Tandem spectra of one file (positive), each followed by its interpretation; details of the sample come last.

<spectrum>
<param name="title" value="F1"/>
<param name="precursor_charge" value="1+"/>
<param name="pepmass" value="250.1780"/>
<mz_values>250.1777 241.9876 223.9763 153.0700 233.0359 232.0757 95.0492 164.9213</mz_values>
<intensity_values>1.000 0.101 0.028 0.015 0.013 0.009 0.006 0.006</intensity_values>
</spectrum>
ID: Ion formula C13H25NNaO2+; adduct and structure open. Another ion of the same compound would help confirm this. Retention time: 1552 s.

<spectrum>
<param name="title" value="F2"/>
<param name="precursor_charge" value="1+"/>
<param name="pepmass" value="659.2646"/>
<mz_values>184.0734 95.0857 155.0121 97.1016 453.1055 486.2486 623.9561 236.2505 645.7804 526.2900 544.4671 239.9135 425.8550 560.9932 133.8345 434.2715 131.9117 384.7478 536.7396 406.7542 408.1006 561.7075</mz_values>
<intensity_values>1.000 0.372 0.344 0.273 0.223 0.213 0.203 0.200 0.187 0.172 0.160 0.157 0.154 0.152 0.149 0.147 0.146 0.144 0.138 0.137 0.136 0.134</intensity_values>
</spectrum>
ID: Fragments with one fitting formula: 97.1016 C7H13+, 95.0857 C7H11+. Retention time: 2022 s.

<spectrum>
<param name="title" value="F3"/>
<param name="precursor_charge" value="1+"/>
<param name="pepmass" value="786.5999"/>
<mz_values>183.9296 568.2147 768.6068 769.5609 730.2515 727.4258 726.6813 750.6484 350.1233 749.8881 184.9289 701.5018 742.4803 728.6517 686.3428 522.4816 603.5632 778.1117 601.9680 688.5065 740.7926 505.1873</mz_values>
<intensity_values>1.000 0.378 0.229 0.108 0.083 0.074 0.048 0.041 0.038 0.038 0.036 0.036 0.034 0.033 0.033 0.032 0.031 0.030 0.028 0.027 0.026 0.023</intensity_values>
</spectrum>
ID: Ion formula probably C44H85NO8P+. This scan alone may not settle the call. Much of the strong signal is not assigned to this ion. Retention time: 1454 s.

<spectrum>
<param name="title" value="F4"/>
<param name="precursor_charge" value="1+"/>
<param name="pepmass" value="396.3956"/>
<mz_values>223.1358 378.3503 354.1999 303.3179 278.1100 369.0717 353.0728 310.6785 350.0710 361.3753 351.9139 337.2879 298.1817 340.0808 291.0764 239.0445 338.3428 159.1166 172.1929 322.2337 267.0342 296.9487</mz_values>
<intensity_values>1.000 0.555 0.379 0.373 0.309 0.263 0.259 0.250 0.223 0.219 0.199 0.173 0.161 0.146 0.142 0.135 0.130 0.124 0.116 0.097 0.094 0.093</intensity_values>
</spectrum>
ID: Fragments with one fitting formula: 159.1166 C12H15+. Retention time: 2072 s.

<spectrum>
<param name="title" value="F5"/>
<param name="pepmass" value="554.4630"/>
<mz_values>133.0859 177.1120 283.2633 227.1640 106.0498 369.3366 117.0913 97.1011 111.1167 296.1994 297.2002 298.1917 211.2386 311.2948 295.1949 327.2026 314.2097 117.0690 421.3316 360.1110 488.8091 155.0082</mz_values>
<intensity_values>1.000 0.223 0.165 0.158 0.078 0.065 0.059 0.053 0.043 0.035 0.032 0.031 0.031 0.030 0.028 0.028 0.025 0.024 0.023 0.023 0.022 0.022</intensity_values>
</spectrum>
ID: Ion formula probably C29H64NO8+. Confidence 0.61. Retention time: 1441 s.
Peak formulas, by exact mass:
- m/z 283.2633 C18H35O2+
- m/z 227.1640 C13H23O3+
- m/z 117.0913 C6H13O2+
- m/z 111.1167 C8H15+
- m/z 97.1011 C7H13+

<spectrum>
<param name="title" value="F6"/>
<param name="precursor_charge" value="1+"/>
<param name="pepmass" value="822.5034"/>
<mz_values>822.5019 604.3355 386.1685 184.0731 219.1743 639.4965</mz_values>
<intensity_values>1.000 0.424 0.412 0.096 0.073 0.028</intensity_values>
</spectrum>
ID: Ion formula probably C48H69N3NaO7+. Likely class: Benzene and substituted derivatives. Confidence 0.66. Retention time: 2065 s.
Peak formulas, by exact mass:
- m/z 822.5019 C48H69N3NaO7+ precursor
- m/z 386.1685 C18H25N3NaO5+
- m/z 219.1743 C15H23O+
- m/z 184.0731 C10H11NNaO+
Structure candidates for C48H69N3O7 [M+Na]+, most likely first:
- CC(C)(C)c1cc(Cn2c(=O)n(Cc3cc(C(C)(C)C)c(O)c(C(C)(C)C)c3)c(=O)n(Cc3cc(C(C)(C)C)c(O)c(C(C)(C)CO)c3)c2=O)cc(C(C)(C)C)c1O (in silico): 0.06
- CC(C)(C)c1cc(Cn2c(=O)n(Cc3cc(C(C)(C)C)c(O)c(C(C)(C)C)c3)c(=O)n(Cc3cc(C(C)(C)C)c(O)c(C(C)(C)C)c3O)c2=O)cc(C(C)(C)C)c1O (in silico): 0.05
- CC(C)(C)c1cc(Cn2c(=O)n(Cc3cc(C(C)(C)C)c(O)c(C(C)(C)C)c3)c(=O)n(C(O)c3cc(C(C)(C)C)c(O)c(C(C)(C)C)c3)c2=O)cc(C(C)(C)C)c1O (in silico): 0.04
- none of these: 0.85

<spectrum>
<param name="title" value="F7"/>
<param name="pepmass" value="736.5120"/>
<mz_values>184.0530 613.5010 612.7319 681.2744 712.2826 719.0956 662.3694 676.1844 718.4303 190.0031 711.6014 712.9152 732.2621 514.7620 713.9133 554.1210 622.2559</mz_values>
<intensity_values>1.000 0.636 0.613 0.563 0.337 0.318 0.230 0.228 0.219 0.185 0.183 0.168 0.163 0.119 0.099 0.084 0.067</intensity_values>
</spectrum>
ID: Tentatively the lipid PS 32:0 (C38H74NO10P, [M+H]+). Retention time: 2016 s.

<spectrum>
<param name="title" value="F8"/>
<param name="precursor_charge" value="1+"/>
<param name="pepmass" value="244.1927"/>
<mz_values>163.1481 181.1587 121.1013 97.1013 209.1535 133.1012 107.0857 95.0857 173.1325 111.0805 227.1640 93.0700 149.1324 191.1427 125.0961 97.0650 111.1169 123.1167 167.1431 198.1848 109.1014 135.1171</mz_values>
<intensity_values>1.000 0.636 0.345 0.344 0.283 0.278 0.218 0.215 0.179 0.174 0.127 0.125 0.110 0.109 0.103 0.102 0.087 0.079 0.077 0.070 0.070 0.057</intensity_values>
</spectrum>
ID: Fragments with one fitting formula: 173.1325 C13H17+, 167.1431 C11H19O+, 111.1169 C8H15+, 111.0805 C7H11O+, 109.1014 C8H13+, 97.1013 C7H13+, 97.0650 C6H9O+, 95.0857 C7H11+. Retention time: 1483 s.

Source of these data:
Organism: Homo sapiens
MS platform: LTQ Orbitrap Velos
Method: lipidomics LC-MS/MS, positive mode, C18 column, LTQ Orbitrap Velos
Time: 7 h
Extract: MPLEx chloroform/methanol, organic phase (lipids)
Strain: Calu-3
Treatment: mock infection
Material: cultured lung cells, lipid extract
Data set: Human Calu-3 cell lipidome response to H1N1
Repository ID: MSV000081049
